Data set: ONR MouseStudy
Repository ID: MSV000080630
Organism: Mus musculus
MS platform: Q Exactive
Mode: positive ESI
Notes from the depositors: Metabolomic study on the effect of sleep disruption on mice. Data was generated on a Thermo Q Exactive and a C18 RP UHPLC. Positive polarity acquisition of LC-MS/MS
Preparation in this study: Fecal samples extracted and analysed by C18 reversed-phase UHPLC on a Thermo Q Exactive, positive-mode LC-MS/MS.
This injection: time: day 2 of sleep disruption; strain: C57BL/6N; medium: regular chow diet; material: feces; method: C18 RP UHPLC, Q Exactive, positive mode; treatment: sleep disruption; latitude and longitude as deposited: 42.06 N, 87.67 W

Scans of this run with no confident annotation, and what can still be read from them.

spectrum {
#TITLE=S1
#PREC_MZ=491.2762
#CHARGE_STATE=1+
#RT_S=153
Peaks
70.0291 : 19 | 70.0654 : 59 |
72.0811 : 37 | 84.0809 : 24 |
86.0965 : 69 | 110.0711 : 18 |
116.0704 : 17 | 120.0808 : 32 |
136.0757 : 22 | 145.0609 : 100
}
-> Fragments with one fitting formula: 120.0808 C8H10N+, 116.0704 C5H10NO2+, 86.0965 C5H12N+, 84.0809 C5H10N+, 72.0811 C4H10N+, 70.0654 C4H8N+, 70.0291 C3H4NO+.

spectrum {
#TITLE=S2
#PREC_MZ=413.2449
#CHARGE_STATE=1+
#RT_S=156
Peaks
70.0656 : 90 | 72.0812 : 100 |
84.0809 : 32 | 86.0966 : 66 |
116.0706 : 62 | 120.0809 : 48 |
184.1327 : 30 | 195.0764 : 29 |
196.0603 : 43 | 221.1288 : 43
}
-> Fragments with one fitting formula: 120.0809 C8H10N+, 116.0706 C5H10NO2+, 86.0966 C5H12N+, 84.0809 C5H10N+, 72.0812 C4H10N+, 70.0656 C4H8N+. Candidate ion formulas, none certain: C24H33N2O4+, score 0.10.

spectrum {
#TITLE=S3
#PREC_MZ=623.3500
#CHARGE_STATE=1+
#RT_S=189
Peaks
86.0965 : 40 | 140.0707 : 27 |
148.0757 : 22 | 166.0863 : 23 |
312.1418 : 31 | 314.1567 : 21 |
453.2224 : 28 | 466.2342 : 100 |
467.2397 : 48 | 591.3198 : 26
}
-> Fragments with one fitting formula: 86.0965 C5H12N+.

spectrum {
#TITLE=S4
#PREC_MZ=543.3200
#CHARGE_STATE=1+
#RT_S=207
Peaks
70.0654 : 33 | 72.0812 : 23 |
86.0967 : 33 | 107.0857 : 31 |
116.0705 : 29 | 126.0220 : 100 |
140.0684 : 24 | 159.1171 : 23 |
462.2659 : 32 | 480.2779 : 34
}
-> Likely CC(CCC(=O)NCCS(=O)(=O)O)C1CCC2C3C(CC(O)C12C)C1(C)CCC(O)CC1CC31N=N1 (C26H43N3O6S, [M+NH4]+). Estimated probability 0.73.
Fragment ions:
159.1171: C12H15+
140.0684: C5H8N4O+•
126.0220: C2H8NO3S+
116.0705: C5H10NO2+
107.0857: C8H11+
86.0967: C5H12N+
72.0812: C4H10N+
70.0654: C4H8N+
Structure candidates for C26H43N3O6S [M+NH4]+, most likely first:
CC(CCC(=O)NCCS(=O)(=O)O)C1CCC2C3C(CC(O)C12C)C1(C)CCC(O)CC1CC31N=N1, p=73%
none of these, p=27%

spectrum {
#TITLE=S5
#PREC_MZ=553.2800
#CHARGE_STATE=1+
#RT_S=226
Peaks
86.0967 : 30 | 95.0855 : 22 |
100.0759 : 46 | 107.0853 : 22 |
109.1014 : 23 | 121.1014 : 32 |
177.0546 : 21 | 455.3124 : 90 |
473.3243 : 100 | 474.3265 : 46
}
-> Losses from the precursor: SO3 to 473.3243. Fragments with one fitting formula: 121.1014 C9H13+, 109.1014 C8H13+, 107.0853 C8H11+, 95.0855 C7H11+, 86.0967 C5H12N+.

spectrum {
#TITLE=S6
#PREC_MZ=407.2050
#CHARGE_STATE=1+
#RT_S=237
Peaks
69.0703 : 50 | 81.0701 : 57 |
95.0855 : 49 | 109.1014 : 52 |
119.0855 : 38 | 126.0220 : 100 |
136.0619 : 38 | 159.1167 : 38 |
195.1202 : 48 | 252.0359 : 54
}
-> Fragments with one fitting formula: 159.1167 C12H15+, 119.0855 C9H11+, 109.1014 C8H13+, 95.0855 C7H11+, 81.0701 C6H9+, 69.0703 C5H9+.

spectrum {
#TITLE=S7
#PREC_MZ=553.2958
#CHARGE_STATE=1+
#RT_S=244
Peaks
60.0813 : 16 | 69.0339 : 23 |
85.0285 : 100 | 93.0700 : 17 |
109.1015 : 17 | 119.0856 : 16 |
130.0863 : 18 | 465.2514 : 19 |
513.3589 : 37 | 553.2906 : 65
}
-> Fragments with one fitting formula: 119.0856 C9H11+, 109.1015 C8H13+, 93.0700 C7H9+, 85.0285 C4H5O2+, 69.0339 C4H5O+, 60.0813 C3H10N+.

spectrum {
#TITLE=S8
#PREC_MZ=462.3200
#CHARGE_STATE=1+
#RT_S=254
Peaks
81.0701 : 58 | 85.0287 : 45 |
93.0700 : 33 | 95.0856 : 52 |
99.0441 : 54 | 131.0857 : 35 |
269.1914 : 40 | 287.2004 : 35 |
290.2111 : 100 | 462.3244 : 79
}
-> Candidate ion formulas, none certain: C27H44NO5+, score 0.68. If C27H44NO5+: fragment formulas: 290.2111 C18H28NO2+, 287.2004 C19H27O2+, 269.1914 C19H25O+, 131.0857 C10H11+, 99.0441 C5H7O2+, 95.0856 C7H11+, 93.0700 C7H9+, 85.0287 C4H5O2+, 81.0701 C6H9+.

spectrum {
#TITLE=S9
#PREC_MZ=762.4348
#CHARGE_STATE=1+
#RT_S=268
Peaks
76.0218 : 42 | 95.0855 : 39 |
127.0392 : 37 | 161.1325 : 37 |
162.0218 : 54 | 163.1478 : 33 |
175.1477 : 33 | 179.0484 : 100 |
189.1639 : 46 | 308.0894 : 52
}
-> Tentative composition C40H64N3O9S+. Estimated probability 0.54.
Fragment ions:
189.1639: C14H21+
175.1477: C13H19+
163.1478: C12H19+
162.0218: C5H8NO3S+
161.1325: C12H17+
127.0392: C6H7O3+
95.0855: C7H11+
76.0218: C2H6NS+

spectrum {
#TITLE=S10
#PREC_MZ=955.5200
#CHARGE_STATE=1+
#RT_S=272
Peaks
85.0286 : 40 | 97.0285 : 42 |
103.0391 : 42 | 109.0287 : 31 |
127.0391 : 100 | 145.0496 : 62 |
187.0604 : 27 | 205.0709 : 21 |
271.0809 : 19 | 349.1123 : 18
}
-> Fragments with one fitting formula: 103.0391 C4H7O3+, 85.0286 C4H5O2+.

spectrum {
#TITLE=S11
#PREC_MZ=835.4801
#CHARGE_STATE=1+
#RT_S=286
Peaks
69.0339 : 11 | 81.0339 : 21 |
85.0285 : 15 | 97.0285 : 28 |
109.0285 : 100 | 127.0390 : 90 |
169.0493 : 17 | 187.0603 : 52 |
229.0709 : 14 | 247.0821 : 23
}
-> Likely formula C45H70O14 ([M+H]+, ion C45H71O14+). Estimated probability 0.84.
Fragment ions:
247.0821: C10H15O7+
229.0709: C10H13O6+
187.0603: C8H11O5+
169.0493: C8H9O4+
127.0390: C6H7O3+
109.0285: C6H5O2+
97.0285: C5H5O2+
85.0285: C4H5O2+
81.0339: C5H5O+
69.0339: C4H5O+

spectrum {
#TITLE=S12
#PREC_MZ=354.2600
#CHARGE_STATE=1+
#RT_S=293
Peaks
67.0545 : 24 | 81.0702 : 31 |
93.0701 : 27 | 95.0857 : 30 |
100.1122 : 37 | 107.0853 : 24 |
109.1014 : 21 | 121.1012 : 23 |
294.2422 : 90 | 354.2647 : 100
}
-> Fragments with one fitting formula: 121.1012 C9H13+, 109.1014 C8H13+, 107.0853 C8H11+, 100.1122 C6H14N+, 95.0857 C7H11+, 93.0701 C7H9+, 81.0702 C6H9+, 67.0545 C5H7+.

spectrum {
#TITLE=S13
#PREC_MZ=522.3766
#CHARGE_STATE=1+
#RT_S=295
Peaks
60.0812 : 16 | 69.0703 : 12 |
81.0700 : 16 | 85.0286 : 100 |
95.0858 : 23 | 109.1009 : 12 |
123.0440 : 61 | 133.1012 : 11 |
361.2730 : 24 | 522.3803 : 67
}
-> Likely formula C30H51NO6 ([M+H]+, ion C30H52NO6+). Estimated probability 0.80.
Fragment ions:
522.3803: C30H52NO6+ precursor
361.2730: C23H37O3+
133.1012: C10H13+
123.0440: C7H7O2+
109.1009: C8H13+
95.0858: C7H11+
85.0286: C4H5O2+
81.0700: C6H9+
69.0703: C5H9+
60.0812: C3H10N+
Structure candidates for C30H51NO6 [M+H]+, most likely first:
C[N+](C)(C)CC(CC(=O)[O-])OC(=O)CCCCCCCCCCCCCCCCc1cc(O)cc(O)c1 (in silico), p=13%
CC(CCCCCCCCCCCCCCc1cc(O)cc(O)c1)C(=O)OC(CC(=O)[O-])C[N+](C)(C)C (in silico), p=4%
none of these, p=83%

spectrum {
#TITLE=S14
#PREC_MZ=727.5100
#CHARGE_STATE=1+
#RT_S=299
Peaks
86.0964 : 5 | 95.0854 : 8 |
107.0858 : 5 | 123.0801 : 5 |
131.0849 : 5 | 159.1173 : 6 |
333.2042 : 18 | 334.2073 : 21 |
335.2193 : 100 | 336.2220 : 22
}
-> Fragments with one fitting formula: 159.1173 C12H15+, 131.0849 C10H11+, 107.0858 C8H11+, 95.0854 C7H11+, 86.0964 C5H12N+.

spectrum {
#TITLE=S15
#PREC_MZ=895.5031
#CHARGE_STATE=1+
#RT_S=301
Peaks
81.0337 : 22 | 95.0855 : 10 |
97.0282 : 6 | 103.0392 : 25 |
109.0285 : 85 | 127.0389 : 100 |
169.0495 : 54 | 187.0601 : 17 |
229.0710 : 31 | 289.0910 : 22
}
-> Likely formula C47H74O16 ([M+H]+, ion C47H75O16+). Estimated probability 0.87.
Fragment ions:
289.0910: C12H17O8+
229.0710: C10H13O6+
187.0601: C8H11O5+
169.0495: C8H9O4+
127.0389: C6H7O3+
109.0285: C6H5O2+
103.0392: C4H7O3+
97.0282: C5H5O2+
95.0855: C7H11+
81.0337: C5H5O+

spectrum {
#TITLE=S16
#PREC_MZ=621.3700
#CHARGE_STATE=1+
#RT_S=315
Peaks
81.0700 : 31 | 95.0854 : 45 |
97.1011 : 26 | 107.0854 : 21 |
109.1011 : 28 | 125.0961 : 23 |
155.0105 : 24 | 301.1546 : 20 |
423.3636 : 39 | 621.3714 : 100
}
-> Fragments with one fitting formula: 109.1011 C8H13+, 107.0854 C8H11+, 97.1011 C7H13+, 95.0854 C7H11+, 81.0700 C6H9+.

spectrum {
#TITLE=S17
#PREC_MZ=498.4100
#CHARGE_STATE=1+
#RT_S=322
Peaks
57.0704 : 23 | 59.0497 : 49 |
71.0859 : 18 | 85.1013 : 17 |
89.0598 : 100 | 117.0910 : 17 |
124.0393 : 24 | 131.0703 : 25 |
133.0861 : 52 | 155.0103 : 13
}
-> Fragments with one fitting formula: 89.0598 C4H9O2+, 85.1013 C6H13+, 71.0859 C5H11+, 59.0497 C3H7O+, 57.0704 C4H9+.

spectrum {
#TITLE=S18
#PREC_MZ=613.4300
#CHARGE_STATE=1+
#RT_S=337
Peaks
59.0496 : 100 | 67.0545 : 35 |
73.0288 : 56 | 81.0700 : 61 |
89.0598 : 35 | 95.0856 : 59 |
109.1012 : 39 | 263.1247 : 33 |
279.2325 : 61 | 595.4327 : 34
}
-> Fragments with one fitting formula: 109.1012 C8H13+, 95.0856 C7H11+, 89.0598 C4H9O2+, 81.0700 C6H9+, 73.0288 C3H5O2+, 67.0545 C5H7+, 59.0496 C3H7O+.

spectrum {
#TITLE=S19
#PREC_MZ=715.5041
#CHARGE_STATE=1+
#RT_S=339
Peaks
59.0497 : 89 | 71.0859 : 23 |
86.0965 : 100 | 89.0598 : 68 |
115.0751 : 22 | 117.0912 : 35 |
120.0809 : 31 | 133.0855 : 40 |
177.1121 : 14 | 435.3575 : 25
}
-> Fragments with one fitting formula: 120.0809 C8H10N+, 89.0598 C4H9O2+, 86.0965 C5H12N+, 71.0859 C5H11+, 59.0497 C3H7O+.

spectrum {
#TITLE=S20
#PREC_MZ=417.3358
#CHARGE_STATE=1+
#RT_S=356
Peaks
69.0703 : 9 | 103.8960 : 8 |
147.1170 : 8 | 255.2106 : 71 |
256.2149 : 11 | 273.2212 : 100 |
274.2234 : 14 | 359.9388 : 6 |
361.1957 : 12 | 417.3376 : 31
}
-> Tentatively Tigogenin, CC1CCC2(OC1)OC1CC3C4CCC5CC(O)CCC5(C)C4CCC3(C)C1C2C (C27H44O3, [M+H]+). Estimated probability 0.54.
Fragment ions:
417.3376: C27H45O3+ precursor
273.2212: C19H29O+
255.2106: C19H27+
147.1170: C11H15+
69.0703: C5H9+
Structure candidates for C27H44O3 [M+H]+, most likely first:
Tigogenin, CC1CCC2(OC1)OC1CC3C4CCC5CC(O)CCC5(C)C4CCC3(C)C1C2C, p=54%
CC1CCC2(OC1)OC1CC3C4CCC5CCC(O)CC5(C)C4CCC3(C)C1C2C, p=9%
CC1=C(CCC(C)CO)OC2CC3C4CCC5CC(O)CCC5(C)C4CCC3(C)C12, p=3%
none of these, p=34%

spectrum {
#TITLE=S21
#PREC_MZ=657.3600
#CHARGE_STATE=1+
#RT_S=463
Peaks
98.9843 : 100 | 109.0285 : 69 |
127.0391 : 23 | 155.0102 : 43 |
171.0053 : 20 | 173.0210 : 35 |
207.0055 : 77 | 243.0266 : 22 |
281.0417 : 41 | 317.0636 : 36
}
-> Candidate ion formulas, none certain: C30H58O13P+, score 0.15; C35H54NaO10+, score 0.10.
